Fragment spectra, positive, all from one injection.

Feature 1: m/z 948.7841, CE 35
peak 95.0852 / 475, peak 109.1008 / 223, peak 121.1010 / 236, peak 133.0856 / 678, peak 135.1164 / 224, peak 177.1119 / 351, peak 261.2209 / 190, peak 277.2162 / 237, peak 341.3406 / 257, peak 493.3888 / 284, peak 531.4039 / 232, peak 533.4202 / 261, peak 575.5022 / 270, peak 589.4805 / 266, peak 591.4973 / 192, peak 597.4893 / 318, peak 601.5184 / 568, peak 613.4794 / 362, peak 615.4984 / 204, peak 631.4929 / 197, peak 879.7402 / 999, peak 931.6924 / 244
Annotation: Best ion formula, uncertain: C57H106NO9+. Confidence 0.69. It comes off at 510 s.

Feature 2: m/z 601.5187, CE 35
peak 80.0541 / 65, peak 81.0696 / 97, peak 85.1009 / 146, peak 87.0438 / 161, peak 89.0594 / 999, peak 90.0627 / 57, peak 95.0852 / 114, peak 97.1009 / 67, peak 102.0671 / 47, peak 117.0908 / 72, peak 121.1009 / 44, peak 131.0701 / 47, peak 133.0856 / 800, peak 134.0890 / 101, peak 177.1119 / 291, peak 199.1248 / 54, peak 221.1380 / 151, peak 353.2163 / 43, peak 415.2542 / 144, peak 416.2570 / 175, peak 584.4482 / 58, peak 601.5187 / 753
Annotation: Best ion formula, uncertain: C39H69O4+. The spectrum may be mixed. It comes off at 511 s.

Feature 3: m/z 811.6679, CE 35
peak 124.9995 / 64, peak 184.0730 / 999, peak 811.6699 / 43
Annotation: Fragments: 184.0730 C5H15NO4P+, 124.9995 C2H6O4P+. C47H92N2O6P+; most likely C47H91N2O6P as [M+H]+. No structure assigned. Likely class: Sphingolipids. Confidence 0.90. It comes off at 509 s.

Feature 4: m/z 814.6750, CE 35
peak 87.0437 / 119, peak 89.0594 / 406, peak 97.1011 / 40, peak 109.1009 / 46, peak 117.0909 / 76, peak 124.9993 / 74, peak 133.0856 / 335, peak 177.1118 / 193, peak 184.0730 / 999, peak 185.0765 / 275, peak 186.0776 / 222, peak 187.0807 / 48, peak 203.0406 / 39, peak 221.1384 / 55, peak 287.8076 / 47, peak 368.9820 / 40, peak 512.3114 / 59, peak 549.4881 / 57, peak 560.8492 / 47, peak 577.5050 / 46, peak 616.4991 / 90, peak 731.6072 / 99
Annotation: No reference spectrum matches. No confident formula. By mass alone: 117.0909 C6H13O2+, 89.0594 C4H9O2+, 87.0437 C4H7O2+. Often a marker: 89.0594 (polyethylene glycol unit); isomers are possible. The spectrum may be mixed. It comes off at 509 s.

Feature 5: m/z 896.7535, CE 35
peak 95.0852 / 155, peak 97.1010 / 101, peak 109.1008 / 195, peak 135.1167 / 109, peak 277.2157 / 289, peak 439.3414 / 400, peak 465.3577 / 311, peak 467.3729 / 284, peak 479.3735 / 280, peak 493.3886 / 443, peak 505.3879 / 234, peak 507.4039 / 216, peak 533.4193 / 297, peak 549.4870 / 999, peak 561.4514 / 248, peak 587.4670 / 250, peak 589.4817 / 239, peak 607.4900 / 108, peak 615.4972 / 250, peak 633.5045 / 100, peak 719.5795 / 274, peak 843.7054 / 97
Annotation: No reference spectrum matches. No confident formula. By mass alone: 135.1167 C10H15+, 109.1008 C8H13+, 97.1010 C7H13+, 95.0852 C7H11+. It comes off at 510 s.

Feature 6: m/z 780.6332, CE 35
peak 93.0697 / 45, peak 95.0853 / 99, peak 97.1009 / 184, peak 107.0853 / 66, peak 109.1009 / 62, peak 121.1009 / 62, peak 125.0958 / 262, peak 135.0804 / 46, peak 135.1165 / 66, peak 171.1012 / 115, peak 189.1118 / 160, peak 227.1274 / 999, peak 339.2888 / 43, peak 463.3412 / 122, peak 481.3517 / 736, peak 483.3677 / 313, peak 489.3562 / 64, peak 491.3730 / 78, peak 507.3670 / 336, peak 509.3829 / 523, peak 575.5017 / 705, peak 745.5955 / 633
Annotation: Best ion formula, uncertain: C46H86NO8+. It comes off at 511 s.

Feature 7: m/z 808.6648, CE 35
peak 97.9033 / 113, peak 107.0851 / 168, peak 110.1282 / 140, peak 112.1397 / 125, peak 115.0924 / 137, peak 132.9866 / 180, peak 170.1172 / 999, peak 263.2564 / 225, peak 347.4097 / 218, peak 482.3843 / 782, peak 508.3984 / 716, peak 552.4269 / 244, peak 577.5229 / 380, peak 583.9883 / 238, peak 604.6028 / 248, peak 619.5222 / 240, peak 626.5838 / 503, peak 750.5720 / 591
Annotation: Tentatively the lipid HexCer 42:3;O2 (C48H89NO8, [M+H]+). A better scan would help confirm this. Confidence 0.55. It comes off at 512 s.

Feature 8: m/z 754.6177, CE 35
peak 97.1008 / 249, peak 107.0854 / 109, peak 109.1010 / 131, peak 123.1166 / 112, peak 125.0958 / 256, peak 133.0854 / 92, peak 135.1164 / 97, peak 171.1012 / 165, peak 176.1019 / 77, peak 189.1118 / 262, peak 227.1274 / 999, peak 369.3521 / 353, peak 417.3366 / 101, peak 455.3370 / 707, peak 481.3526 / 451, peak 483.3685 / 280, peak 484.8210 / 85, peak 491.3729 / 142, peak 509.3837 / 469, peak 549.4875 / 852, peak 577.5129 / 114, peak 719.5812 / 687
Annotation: Best ion formula, uncertain: C44H84NO8+. It comes off at 508 s.

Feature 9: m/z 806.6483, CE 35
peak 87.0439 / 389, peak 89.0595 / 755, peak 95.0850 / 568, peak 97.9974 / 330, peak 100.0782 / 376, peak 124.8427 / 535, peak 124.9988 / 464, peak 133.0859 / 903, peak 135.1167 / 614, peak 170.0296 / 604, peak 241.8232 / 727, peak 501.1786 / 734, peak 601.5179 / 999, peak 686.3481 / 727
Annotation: Ion formula C48H88NO8+; adduct and structure open. Likely class: Glycerolipids. A better scan would help confirm this. Confidence 0.96. The spectrum may be mixed. It comes off at 509 s.

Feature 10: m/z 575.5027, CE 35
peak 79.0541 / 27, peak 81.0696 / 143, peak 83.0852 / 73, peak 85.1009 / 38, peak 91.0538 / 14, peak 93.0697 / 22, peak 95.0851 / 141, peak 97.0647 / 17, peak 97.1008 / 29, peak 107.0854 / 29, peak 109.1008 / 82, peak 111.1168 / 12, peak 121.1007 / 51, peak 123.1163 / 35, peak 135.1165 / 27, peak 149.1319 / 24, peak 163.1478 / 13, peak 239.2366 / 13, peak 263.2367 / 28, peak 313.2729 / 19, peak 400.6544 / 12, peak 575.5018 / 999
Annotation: Ion formula C37H67O4+; adduct and structure open. Likely class: Glycerolipids. A better scan would help confirm this. Confidence 0.97. It comes off at 510 s.

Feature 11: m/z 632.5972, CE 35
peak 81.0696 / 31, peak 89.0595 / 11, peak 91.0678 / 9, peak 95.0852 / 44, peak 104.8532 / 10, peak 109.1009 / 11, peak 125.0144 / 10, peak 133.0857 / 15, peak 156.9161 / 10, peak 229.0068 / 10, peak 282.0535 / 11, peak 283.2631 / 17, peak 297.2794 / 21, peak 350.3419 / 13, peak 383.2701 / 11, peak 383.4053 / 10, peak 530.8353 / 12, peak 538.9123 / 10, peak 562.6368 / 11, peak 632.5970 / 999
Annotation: C41H78NO3+; most likely C41H79NO4 as [M+H-H2O]+. No structure assigned. A better scan would help confirm this. Confidence 0.87. It comes off at 509 s.

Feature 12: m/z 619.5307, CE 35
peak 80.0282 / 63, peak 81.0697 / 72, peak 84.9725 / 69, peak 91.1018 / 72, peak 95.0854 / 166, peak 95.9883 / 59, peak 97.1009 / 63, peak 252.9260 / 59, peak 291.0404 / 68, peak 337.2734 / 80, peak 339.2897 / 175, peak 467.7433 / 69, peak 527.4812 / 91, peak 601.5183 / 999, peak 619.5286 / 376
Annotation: C39H71O5+; most likely C39H70O5 as [M+H]+. No structure assigned. A better scan would help confirm this. Confidence 0.75. It comes off at 512 s.

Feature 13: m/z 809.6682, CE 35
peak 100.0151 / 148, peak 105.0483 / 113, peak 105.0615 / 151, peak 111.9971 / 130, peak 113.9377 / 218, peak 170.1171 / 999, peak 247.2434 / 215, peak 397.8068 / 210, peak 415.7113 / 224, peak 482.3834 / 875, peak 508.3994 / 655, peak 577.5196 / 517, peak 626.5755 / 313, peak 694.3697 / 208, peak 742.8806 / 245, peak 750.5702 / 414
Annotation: Tentatively the lipid HexCer 42:2;O3 (C48H91NO9, [M+H-H2O]+). What was isolated is the M+1 isotope of that ion. Confidence 0.67. It comes off at 509 s.

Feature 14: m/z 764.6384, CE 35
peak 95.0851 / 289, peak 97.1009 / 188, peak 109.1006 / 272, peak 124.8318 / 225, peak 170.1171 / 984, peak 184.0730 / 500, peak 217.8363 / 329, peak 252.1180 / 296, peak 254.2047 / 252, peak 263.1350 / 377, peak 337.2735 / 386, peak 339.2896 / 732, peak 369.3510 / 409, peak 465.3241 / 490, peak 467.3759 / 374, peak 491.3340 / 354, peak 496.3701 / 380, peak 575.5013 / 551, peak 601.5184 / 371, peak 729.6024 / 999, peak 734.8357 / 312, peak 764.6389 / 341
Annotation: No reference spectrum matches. No confident formula. Losses from the precursor: H2O + NH3 to 729.6024. By mass alone: 170.1171 C9H16NO2+, 109.1006 C8H13+, 97.1009 C7H13+, 95.0851 C7H11+. It comes off at 510 s.

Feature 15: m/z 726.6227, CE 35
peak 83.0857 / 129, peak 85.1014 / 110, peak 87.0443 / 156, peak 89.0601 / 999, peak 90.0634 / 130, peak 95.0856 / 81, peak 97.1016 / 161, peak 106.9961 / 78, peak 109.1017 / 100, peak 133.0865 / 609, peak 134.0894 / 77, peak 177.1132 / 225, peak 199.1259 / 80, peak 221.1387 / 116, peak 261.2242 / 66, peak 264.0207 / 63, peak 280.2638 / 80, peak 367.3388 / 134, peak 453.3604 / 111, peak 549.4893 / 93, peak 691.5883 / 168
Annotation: Ion formula C43H84NO7+; adduct and structure open. Likely class: Glycerolipids. A better scan would help confirm this. Confidence 0.93. The spectrum may be mixed. It comes off at 511 s.

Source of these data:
Sample origin: Homo sapiens
Acquired on: Obitrap ID-X Tribrid
Study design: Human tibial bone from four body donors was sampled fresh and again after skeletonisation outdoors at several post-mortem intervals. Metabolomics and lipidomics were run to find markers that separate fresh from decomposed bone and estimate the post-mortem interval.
Material: tibial bone
Method: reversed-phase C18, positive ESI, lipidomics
Time: 2-10 days (fresh, pre-placement)
Decomposition stage: Fresh
Clinical group: deceased body donor
Project: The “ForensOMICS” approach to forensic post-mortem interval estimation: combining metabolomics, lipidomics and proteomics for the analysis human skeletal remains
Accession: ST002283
